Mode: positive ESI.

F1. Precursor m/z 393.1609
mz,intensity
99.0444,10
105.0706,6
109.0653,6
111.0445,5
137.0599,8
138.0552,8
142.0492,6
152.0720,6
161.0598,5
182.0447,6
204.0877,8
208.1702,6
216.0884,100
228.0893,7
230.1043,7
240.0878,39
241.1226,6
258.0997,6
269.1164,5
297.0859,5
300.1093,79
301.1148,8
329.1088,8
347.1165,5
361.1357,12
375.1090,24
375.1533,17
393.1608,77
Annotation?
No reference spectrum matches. No formula scored well. Losses from the precursor: CH4O to 361.1357. Low-mass fragments fit 152.0720 C8H10NO2+, 105.0706 C8H9+. Retention time: 2.9 min.

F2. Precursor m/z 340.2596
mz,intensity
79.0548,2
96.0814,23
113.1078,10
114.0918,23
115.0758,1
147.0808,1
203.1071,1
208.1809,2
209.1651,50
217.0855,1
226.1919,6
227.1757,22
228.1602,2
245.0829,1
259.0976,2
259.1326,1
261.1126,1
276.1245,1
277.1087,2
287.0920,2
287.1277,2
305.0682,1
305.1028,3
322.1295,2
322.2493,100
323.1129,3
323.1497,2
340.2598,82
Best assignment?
Tentatively O=C1CCCCCNC(=O)CCCCCNC(=O)CCCCCN1 (C18H33N3O3, [M+H]+). Likely class: Lactams. Estimated probability 0.69. Retention time: 3.1 min.
Structure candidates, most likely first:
69% O=C1CCCCCNC(=O)CCCCCNC(=O)CCCCCN1 as [M+H]+
3% 6-[6-(6-aminohexanoylamino)hexanoylamino]hexanoic acid, NCCCCCC(=O)NCCCCCC(=O)NCCCCCC(=O)O as [M+H-H2O]+
28% not listed
Assigned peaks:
96.0814 C6H10N+
113.1078 C6H13N2+
114.0918 C6H12NO+
209.1651 C12H21N2O+ (loss of C6H13NO2)
226.1919 C12H24N3O+ (loss of C6H10O2)
227.1757 C12H23N2O2+ (loss of C6H11NO)
322.2493 C18H32N3O2+ (loss of H2O)
340.2598 C18H34N3O3+ precursor

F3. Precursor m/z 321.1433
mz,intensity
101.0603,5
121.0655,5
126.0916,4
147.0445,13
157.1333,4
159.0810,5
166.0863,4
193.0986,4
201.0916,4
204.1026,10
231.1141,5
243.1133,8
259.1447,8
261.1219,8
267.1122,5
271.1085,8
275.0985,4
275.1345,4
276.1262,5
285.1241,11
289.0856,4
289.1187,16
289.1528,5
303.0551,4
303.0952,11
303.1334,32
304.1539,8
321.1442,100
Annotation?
Best ion formula, uncertain: C16H21N2O5+. A better scan would help confirm this. Estimated probability 0.78. Retention time: 2.9 min.
Assigned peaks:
101.0603 C5H9O2+
121.0655 C8H9O+
126.0916 C7H12NO+ (loss of C9H9NO4)
147.0445 C9H7O2+ (loss of C7H14N2O3)
157.1333 C8H17N2O+ (loss of C8H4O4)
159.0810 C11H11O+ (loss of C5H10N2O4)
166.0863 C9H12NO2+ (loss of C7H9NO3)
193.0986 C10H13N2O2+ (loss of C6H8O3)
201.0916 C13H13O2+ (loss of C3H8N2O3)
204.1026 C12H14NO2+ (loss of C4H7NO3)
231.1141 C13H15N2O2+ (loss of C3H6O3)
243.1133 C14H15N2O2+ (loss of C2H6O3)
259.1447 C15H19N2O2+ (loss of CH2O3)
267.1122 C13H17NO5+•
271.1085 C15H15N2O3+ (loss of CH6O2)
285.1241 C16H17N2O3+ (loss of 2 H2O)
289.1187 C15H17N2O4+ (loss of CH4O)
321.1442 C16H21N2O5+ precursor

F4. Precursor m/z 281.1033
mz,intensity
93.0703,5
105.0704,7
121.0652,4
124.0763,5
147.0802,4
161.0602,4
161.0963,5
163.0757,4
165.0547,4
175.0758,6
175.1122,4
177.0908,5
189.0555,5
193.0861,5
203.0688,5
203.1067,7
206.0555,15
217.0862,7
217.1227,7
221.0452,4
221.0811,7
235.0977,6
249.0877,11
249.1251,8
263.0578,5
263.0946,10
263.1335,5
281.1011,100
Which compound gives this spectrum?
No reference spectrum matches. No formula scored well. Losses from the precursor: H2O to 263.0946, CH2O2 to 235.0977, C6H8O6 to 105.0704. Low-mass fragments fit 105.0704 C8H9+, 93.0703 C7H9+. Retention time: 2.8 min.

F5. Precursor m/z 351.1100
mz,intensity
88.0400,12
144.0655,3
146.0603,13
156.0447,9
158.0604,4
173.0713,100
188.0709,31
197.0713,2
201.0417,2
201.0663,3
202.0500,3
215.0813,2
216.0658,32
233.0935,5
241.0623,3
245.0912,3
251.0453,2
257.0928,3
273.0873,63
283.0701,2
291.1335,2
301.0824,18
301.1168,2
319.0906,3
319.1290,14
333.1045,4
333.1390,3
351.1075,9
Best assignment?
Likely calcium adduct ion: CaC14H21N3O5+. Estimated probability 0.55. Retention time: 3.0 min.

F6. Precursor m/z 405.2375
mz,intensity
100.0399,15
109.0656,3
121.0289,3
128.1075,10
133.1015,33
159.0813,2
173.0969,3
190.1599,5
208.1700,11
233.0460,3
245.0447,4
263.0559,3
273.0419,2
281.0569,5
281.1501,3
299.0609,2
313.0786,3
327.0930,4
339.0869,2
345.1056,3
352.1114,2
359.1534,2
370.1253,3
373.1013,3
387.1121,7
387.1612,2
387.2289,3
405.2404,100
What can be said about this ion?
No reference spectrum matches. Tentative formulas, best first: C22H33N2O5+ (score 0.30, explains 62%). Low-mass fragments fit 133.1015 C10H13+, 109.0656 C7H9O+, 100.0399 C4H6NO2+. Retention time: 3.0 min.

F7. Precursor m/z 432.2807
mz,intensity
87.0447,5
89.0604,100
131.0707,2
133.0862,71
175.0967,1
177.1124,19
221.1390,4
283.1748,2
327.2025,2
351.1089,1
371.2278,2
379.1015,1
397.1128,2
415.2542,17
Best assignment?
[M+NH4]+ of C18H38O10, probably Nonaethylene glycol, OCCOCCOCCOCCOCCOCCOCCOCCOCCO. Likely class: Organooxygen compounds. Estimated probability 0.88. Retention time: 3.0 min.
Structure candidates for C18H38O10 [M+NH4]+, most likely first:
88% Nonaethylene glycol, OCCOCCOCCOCCOCCOCCOCCOCCOCCO
12% not listed
Assigned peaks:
87.0447 C4H7O2+
89.0604 C4H9O2+
133.0862 C6H13O3+
177.1124 C8H17O4+
415.2542 C18H39O10+ (loss of NH3)

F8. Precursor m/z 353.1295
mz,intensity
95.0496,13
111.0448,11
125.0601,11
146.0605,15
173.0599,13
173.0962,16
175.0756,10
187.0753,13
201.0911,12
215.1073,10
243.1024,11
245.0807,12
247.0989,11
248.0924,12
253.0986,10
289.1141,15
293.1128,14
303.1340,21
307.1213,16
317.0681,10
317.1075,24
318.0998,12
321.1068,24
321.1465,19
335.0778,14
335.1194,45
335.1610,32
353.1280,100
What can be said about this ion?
Likely calcium adduct ion: CaC16H26N2O2Cl+. A better scan would help confirm this. Estimated probability 0.55. Retention time: 2.8 min.

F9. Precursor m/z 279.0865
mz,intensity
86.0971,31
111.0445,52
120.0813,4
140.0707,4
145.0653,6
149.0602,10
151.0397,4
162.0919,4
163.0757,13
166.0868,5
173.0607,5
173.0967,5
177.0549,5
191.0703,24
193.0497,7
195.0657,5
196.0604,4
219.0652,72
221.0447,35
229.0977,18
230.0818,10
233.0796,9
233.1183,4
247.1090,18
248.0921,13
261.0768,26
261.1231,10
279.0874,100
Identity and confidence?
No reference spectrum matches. No formula scored well. Losses from the precursor: H2O to 261.0768, C2H4O2 to 219.0652. Low-mass fragments fit 120.0813 C8H10N+, 86.0971 C5H12N+. Possible markers: 86.0971 (leucine or isoleucine immonium). Retention time: 2.9 min.

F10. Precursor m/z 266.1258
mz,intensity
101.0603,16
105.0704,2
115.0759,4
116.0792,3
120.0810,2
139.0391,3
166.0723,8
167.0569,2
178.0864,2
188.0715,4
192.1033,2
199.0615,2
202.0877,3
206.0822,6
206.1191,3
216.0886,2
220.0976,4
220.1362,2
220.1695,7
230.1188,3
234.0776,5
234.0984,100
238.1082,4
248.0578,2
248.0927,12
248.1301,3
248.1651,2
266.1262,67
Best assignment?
C11H16N5O3+; most likely C11H15N5O3 as [M+H]+. No structure assigned. Estimated probability 0.88. Retention time: 2.9 min.
Assigned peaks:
101.0603 C5H9O2+ (loss of C6H7N5O)
166.0723 C6H8N5O+ (loss of C5H8O2)
234.0984 C10H12N5O2+ (loss of CH4O)
248.0927 C11H12N4O3+•
266.1262 C11H16N5O3+ precursor

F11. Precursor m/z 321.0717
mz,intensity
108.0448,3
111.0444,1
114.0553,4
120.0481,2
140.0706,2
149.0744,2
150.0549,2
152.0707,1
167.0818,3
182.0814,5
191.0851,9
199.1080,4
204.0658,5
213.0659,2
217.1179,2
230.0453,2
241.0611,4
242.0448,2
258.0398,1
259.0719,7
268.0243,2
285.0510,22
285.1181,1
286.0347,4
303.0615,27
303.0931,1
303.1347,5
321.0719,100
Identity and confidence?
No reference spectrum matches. No formula scored well. Losses from the precursor: H2O to 303.0615, H2O + NH3 to 286.0347, 2 H2O to 285.0510. Low-mass fragments fit 114.0553 C5H8NO2+. Retention time: 3.1 min.

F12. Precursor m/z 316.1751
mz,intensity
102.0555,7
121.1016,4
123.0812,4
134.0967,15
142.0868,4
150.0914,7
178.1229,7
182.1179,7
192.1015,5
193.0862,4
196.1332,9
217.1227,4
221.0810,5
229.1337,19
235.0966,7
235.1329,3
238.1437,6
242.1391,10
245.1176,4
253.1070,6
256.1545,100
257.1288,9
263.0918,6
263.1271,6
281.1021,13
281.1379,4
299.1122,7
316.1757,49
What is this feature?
Best ion formula, uncertain: C15H26NO6+. A better scan would help confirm this. Estimated probability 0.69. Retention time: 3.0 min.
Assigned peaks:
150.0914 C9H12NO+ (loss of C6H14O5)
178.1229 C11H16NO+ (loss of C4H10O5)
182.1179 C10H16NO2+ (loss of C5H10O4)
196.1332 C11H18NO2+ (loss of C4H8O4)
221.0810 C12H13O4+ (loss of C3H13NO2)
235.0966 C13H15O4+ (loss of C2H11NO2)
238.1437 C13H20NO3+ (loss of C2H6O3)
242.1391 C12H20NO4+ (loss of C3H6O2)
253.1070 C13H17O5+ (loss of C2H9NO)
256.1545 C13H22NO4+ (loss of C2H4O2)
316.1757 C15H26NO6+ precursor

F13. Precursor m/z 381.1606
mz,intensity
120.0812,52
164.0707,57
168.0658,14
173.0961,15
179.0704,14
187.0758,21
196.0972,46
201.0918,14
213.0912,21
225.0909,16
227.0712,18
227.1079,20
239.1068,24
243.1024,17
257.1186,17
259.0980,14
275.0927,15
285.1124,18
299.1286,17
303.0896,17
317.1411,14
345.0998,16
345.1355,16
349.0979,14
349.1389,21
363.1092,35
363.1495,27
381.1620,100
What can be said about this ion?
Likely calcium adduct ion: CaC13H31N3O5S+. A better scan would help confirm this. Estimated probability 0.64. Retention time: 3.0 min.

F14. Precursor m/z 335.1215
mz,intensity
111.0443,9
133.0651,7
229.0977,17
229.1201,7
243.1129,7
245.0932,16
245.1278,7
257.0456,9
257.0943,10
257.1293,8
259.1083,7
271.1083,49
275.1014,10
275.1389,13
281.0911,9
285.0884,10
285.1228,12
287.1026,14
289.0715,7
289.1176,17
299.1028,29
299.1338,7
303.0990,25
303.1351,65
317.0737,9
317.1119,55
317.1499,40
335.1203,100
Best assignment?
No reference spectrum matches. No formula scored well. Losses from the precursor: H2O to 317.1119, 2 H2O to 299.1028, CH2O2 to 289.1176, C2H4O2 to 275.1014. Retention time: 2.9 min.

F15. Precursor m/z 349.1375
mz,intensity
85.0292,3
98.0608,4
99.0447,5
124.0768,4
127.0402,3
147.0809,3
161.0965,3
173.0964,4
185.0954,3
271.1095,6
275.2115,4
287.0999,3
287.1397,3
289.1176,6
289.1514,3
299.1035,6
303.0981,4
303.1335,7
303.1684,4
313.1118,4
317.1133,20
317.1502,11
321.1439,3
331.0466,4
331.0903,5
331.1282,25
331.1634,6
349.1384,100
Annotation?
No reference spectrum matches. Tentative formulas, best first: C15H22N2NaO6+ (score 0.11, explains 69%). Losses from the precursor: H2O to 331.1282, CH4O to 317.1133, CH2O2 to 303.1335, C2H4O2 to 289.1176. Low-mass fragments fit 127.0402 C6H7O3+, 124.0768 C7H10NO+, 99.0447 C5H7O2+, 98.0608 C5H8NO+, 85.0292 C4H5O2+. Retention time: 2.9 min.

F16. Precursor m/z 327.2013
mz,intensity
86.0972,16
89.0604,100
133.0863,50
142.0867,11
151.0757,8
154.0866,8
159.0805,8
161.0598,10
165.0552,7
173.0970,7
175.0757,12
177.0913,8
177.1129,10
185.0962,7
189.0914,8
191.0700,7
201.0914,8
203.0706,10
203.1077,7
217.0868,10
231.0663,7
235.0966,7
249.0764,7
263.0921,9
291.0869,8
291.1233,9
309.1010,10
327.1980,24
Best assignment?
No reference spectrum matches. No formula scored well. Low-mass fragments fit 89.0604 C4H9O2+, 86.0972 C5H12N+. Possible markers: 89.0604 (polyethylene glycol unit), 86.0972 (leucine or isoleucine immonium). Retention time: 2.8 min.

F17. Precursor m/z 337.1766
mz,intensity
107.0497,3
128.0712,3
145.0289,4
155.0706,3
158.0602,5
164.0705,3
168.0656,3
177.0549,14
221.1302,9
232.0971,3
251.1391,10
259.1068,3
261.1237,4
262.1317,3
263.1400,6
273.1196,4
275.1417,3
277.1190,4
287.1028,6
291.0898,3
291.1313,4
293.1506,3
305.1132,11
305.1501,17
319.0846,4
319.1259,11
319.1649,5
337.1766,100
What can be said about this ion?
The ion is C17H25N2O5+. A better scan would help confirm this. Estimated probability 0.92. Retention time: 2.8 min.
Assigned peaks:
107.0497 C7H7O+
128.0712 C6H10NO2+
145.0289 C9H5O2+ (loss of C8H20N2O3)
155.0706 C8H11O3+ (loss of C9H14N2O2)
158.0602 C10H8NO+ (loss of C7H17NO4)
164.0705 C9H10NO2+ (loss of C8H15NO3)
168.0656 C8H10NO3+ (loss of C9H15NO2)
177.0549 C10H9O3+ (loss of C7H16N2O2)
221.1302 C12H17N2O2+ (loss of C5H8O3)
232.0971 C13H14NO3+ (loss of C4H11NO2)
251.1391 C13H19N2O3+ (loss of C4H6O2)
261.1237 C14H17N2O3+ (loss of C3H8O2)
262.1317 C14H18N2O3+•
263.1400 C14H19N2O3+ (loss of C3H6O2)
275.1417 C15H19N2O3+ (loss of C2H6O2)
277.1190 C14H17N2O4+ (loss of C3H8O)
293.1506 C15H21N2O4+ (loss of C2H4O)
305.1501 C16H21N2O4+ (loss of CH4O)
319.1649 C17H23N2O4+ (loss of H2O)
337.1766 C17H25N2O5+ precursor

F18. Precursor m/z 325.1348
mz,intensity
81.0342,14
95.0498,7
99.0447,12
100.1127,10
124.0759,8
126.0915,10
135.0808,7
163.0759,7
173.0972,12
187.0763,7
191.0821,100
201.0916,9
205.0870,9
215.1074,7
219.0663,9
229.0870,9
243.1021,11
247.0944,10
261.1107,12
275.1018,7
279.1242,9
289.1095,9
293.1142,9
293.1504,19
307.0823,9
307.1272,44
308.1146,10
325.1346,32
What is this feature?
Likely calcium adduct ion: CaC10H27N3O4S+. Estimated probability 0.59. Retention time: 3.0 min.

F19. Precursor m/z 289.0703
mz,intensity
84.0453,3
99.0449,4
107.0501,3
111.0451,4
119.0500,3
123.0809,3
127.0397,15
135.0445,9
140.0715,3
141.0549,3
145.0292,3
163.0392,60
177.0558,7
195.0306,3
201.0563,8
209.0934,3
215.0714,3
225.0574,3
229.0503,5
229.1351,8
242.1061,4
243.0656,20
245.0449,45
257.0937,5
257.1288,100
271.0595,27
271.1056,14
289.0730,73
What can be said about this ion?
C15H13O6+; most likely C15H12O6 as [M+H]+. No structure assigned. Retention time: 2.8 min.

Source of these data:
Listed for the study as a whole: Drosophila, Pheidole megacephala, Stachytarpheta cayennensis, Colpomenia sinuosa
Instrument: Q Exactive
Latitude and longitude as deposited: 21.63 N, 158.05 W
Method: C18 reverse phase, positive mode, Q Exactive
Extract: methanol (100%)
Material: seawater dissolved organic matter
Dataset: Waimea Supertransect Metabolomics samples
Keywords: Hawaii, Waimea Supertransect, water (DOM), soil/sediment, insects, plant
